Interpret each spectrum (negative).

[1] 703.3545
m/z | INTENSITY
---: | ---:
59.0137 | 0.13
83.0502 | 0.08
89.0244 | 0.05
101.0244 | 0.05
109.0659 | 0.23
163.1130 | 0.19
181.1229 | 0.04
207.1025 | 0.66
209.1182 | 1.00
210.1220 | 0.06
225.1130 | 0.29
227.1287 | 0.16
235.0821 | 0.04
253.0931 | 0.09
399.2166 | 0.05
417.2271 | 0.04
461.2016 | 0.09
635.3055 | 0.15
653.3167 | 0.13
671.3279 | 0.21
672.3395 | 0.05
Ion formula probably C34H55O15-. Energy setting: 27.5.
Annotated peaks: 59.0137: C2H3O2-; 83.0502: C5H7O-; 89.0244: C3H5O3-; 101.0244: C4H5O3-; 109.0659: C7H9O-; 163.1130: C11H15O-; 181.1229: C11H17O2-; 207.1025: C12H15O3-; 209.1182: C12H17O3-; 225.1130: C12H17O4-; 227.1287: C12H19O4-; 235.0821: C9H15O7-; 253.0931: C9H17O8-; 671.3279: C33H51O14- (CH4O lost)

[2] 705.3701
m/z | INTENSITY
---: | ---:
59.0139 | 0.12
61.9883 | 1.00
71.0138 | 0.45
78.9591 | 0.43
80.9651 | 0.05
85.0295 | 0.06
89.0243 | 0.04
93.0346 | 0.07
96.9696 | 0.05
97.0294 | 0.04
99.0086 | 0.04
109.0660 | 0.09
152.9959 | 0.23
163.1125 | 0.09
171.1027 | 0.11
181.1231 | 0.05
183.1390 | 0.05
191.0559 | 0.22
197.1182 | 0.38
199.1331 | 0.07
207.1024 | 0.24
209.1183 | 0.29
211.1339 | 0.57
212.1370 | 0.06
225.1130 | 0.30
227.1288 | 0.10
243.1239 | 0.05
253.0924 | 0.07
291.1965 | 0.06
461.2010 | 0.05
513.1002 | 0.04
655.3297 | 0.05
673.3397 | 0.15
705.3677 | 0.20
Small ions: 171.1027 C9H15O3-, 109.0660 C7H9O-, 93.0346 C6H5O-, 85.0295 C4H5O2-, 71.0138 C3H3O2-, 59.0139 C2H3O2-. Energy setting: 27.5.

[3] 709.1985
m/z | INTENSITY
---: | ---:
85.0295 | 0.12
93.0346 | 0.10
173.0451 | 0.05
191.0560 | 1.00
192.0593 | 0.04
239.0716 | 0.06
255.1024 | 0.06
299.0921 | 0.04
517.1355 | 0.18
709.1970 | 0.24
Small ions: 93.0346 C6H5O-, 85.0295 C4H5O2-. Energy setting: 27.5.

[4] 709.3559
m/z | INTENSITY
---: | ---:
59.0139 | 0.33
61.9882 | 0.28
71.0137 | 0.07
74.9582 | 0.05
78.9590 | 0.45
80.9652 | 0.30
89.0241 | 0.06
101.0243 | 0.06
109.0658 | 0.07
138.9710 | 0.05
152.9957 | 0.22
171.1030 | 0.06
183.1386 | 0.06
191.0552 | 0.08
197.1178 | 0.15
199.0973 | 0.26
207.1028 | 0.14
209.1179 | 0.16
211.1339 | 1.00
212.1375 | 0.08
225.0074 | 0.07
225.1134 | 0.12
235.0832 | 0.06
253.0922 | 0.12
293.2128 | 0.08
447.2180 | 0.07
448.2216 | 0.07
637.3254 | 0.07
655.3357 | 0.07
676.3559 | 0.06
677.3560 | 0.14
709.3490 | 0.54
Small ions: 171.1030 C9H15O3-, 109.0658 C7H9O-, 101.0243 C4H5O3-, 89.0241 C3H5O3-, 71.0137 C3H3O2-, 59.0139 C2H3O2-. Energy setting: 27.5.

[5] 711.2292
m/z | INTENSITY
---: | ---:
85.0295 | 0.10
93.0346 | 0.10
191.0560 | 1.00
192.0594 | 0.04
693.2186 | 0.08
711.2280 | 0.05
Candidate ion formulas, none certain: C36H39O15- 0.86. If right, neutral C36H40O15, [M-H]-. Assuming C36H39O15-: fragments: 693.2186 C36H37O14-, 191.0560 C7H11O6-, 93.0346 C6H5O-, 85.0295 C4H5O2-. Energy setting: 27.5.

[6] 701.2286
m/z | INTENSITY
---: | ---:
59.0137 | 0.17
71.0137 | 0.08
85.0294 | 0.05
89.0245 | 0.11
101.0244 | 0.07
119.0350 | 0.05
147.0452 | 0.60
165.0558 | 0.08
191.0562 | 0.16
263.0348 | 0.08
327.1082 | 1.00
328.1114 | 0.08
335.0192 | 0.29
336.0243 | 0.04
Candidate ion formulas, none certain: C25H42N4O17P- 0.55. Assuming C25H42N4O17P-: main product ions: 119.0350 C4H7O4-, 101.0244 C4H5O3-, 89.0245 C3H5O3-, 85.0294 C4H5O2-, 71.0137 C3H3O2-, 59.0137 C2H3O2-. Energy setting: 27.5.

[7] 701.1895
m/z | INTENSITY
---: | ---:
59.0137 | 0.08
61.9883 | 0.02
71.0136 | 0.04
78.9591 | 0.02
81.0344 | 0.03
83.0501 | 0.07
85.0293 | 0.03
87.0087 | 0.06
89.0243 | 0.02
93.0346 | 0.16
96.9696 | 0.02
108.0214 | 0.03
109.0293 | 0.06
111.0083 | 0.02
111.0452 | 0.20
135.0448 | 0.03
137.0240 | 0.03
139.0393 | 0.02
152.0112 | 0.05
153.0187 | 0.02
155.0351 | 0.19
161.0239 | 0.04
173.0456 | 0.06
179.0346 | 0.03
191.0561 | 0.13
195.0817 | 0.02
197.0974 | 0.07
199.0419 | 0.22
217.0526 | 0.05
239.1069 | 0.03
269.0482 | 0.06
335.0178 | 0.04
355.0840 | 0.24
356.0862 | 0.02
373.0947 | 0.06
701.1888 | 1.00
Small ions: 111.0452 C6H7O2-, 109.0293 C6H5O2-, 93.0346 C6H5O-, 89.0243 C3H5O3-, 87.0087 C3H3O3-, 85.0293 C4H5O2-, 83.0501 C5H7O-, 81.0344 C5H5O-, 71.0136 C3H3O2-, 59.0137 C2H3O2-. Possible markers: 93.0346 (phenolate). Energy setting: 27.5.

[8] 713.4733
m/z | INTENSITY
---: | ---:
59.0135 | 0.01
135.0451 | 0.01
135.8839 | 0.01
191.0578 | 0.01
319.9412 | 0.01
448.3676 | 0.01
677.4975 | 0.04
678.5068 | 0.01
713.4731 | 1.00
Neutral losses: HCl to 677.4975. Small ions: 59.0135 C2H3O2-. Energy setting: 27.5.

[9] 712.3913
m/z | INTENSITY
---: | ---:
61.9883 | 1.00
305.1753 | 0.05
Candidate ion formulas, none certain: C36H58NO13- 0.82. Energy setting: 27.5.

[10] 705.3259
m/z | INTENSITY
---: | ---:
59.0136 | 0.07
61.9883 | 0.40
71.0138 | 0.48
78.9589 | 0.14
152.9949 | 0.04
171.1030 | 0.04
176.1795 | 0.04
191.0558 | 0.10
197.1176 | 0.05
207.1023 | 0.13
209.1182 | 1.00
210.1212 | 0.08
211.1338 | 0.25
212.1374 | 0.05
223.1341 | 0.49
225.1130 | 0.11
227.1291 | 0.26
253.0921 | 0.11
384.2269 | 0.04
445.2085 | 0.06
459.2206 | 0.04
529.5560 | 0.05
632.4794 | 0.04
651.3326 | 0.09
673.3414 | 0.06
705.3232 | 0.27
Small ions: 71.0138 C3H3O2-, 59.0136 C2H3O2-. Energy setting: 27.5.

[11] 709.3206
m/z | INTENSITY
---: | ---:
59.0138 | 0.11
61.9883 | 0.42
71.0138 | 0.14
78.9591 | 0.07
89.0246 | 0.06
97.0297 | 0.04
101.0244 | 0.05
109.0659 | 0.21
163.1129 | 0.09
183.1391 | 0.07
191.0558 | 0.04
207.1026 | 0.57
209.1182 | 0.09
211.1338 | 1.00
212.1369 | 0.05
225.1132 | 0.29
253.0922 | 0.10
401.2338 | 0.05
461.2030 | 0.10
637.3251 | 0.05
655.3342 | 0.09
Ion formula probably C33H54ClO14-. Energy setting: 27.5.
Annotated peaks: 59.0138: C2H3O2-; 71.0138: C3H3O2-; 78.9591: CClO2-; 89.0246: C3H5O3-; 97.0297: C5H5O2-; 101.0244: C4H5O3-; 109.0659: C7H9O-; 163.1129: C11H15O-; 183.1391: C11H19O2-; 191.0558: C7H11O6-; 207.1026: C12H15O3-; 209.1182: C12H17O3-; 211.1338: C12H19O3-; 225.1132: C12H17O4-; 461.2030: C21H33O11-; 637.3251: C33H49O12- (H5ClO2 lost); 655.3342: C33H51O13- (H3ClO lost)

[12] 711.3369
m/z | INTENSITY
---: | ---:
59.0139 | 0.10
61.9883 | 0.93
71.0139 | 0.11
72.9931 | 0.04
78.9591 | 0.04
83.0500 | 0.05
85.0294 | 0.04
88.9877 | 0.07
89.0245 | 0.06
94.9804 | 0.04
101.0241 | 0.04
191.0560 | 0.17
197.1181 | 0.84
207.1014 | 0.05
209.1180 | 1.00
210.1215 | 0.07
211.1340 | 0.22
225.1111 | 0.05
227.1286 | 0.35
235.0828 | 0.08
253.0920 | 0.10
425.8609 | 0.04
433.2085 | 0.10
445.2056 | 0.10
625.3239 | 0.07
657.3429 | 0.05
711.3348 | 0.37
Small ions: 89.0245 C3H5O3-, 71.0139 C3H3O2-, 59.0139 C2H3O2-. Energy setting: 27.5.

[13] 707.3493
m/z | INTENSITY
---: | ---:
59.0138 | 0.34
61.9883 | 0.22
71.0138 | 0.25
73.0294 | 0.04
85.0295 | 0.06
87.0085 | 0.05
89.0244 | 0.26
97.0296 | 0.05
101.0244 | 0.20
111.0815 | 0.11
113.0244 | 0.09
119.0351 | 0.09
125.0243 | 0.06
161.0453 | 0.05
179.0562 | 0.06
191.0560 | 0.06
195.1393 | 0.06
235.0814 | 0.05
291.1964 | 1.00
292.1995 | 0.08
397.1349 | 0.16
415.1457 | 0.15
Ion formula probably C33H55O16-. Energy setting: 27.5.
Annotated peaks: 59.0138: C2H3O2-; 71.0138: C3H3O2-; 73.0294: C3H5O2-; 85.0295: C4H5O2-; 87.0085: C3H3O3-; 89.0244: C3H5O3-; 97.0296: C5H5O2-; 101.0244: C4H5O3-; 111.0815: C7H11O-; 113.0244: C5H5O3-; 119.0351: C4H7O4-; 125.0243: C6H5O3-; 161.0453: C6H9O5-; 179.0562: C6H11O6-; 191.0560: C7H11O6-; 195.1393: C12H19O2-; 291.1964: C18H27O3-; 397.1349: C15H25O12-; 415.1457: C15H27O13-

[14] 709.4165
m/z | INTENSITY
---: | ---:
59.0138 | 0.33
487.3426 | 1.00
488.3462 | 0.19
Tentatively Rosamultin, CC1CCC2(C(=O)OC3OC(CO)C(O)C(O)C3O)CCC3(C)C(=CCC4C5(C)CC(O)C(O)C(C)(C)C5CCC43C)C2C1(C)O or a related isomer (C36H58O10, [M+CH3COO]-). Class: Prenol lipids. Energy setting: 27.5.
Structure candidates for C36H58O10 [M+CH3COO]-, most likely first: Pedunculoside, CC1CCC2(C(=O)OC3OC(CO)C(O)C(O)C3O)CCC3(C)C(=CCC4C5(C)CCC(O)C(C)(CO)C5CCC43C)C2C1(C)O 0.19; Arjunglucoside II, CC1(C)CCC2(C(=O)OC3OC(CO)C(O)C(O)C3O)CCC3(C)C(=CCC4C5(C)CC(O)C(O)C(C)(CO)C5CCC43C)C2C1 0.17; Rosamultin, CC1CCC2(C(=O)OC3OC(CO)C(O)C(O)C3O)CCC3(C)C(=CCC4C5(C)CC(O)C(O)C(C)(C)C5CCC43C)C2C1(C)O 0.09; CC1(C)CCC2(C(=O)OC3OC(CO)C(O)C(O)C3O)CCC3(C)C(=CCC4C5(C)CC(O)C(O)C(C)(C)C5CCC43C)C2C1O 0.06; CC1(C)CCC2(C(=O)OC3OC(CO)C(O)C(O)C3O)CCC3(C)C(=CCC4C5(C)CCC(O)C(C)(CO)C5CCC43C)C2C1O 0.03; none of these 0.46
Annotated peaks: 59.0138: C2H3O2-; 487.3426: C30H47O5-

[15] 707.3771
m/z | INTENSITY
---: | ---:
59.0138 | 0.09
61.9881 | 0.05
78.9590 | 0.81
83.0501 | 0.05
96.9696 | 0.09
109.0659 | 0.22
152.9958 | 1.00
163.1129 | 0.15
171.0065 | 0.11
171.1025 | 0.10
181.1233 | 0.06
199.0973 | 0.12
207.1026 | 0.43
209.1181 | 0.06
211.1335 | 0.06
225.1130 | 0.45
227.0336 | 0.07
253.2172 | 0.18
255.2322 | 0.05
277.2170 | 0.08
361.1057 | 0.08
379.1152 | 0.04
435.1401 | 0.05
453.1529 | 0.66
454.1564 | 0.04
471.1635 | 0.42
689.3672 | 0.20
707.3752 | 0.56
Ion formula probably C34H60O13P-. Energy setting: 27.5.
Annotated peaks: 59.0138: C2H3O2-; 78.9590: O3P-; 83.0501: C5H7O-; 96.9696: H2O4P-; 109.0659: C7H9O-; 152.9958: C3H6O5P-; 163.1129: C11H15O-; 171.0065: C3H8O6P-; 171.1025: C9H15O3-; 181.1233: C11H17O2-; 199.0973: C10H15O4-; 207.1026: C12H15O3-; 209.1181: C12H17O3-; 211.1335: C12H19O3-; 225.1130: C12H17O4-; 227.0336: C6H12O7P-; 253.2172: C16H29O2-; 277.2170: C18H29O2-; 361.1057: C15H22O8P-; 453.1529: C18H30O11P-; 471.1635: C18H32O12P-; 689.3672: C34H58O12P- (H2O lost); 707.3752: C34H60O13P- (precursor)

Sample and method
Species named by the depositors: Nyssa sinensis
Instrument: Q Exactive
Project: Reference metabolome of Nyssa sinensis, several tissues, redundant spectra removed
